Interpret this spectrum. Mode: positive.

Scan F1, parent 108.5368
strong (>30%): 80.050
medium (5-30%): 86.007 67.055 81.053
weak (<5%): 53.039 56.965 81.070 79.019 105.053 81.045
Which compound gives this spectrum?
No confident match or formula. Retention time: 2.5 min.

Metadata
Mass spectrometer: Q Exactive Plus
Preparation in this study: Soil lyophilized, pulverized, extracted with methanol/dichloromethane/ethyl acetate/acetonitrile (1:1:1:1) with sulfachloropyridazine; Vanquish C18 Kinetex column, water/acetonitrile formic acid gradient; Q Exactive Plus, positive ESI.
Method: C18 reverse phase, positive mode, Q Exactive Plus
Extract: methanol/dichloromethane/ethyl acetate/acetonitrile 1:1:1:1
Run type: standard
Data set: Universtiy of Oklahoma USA soils 2019
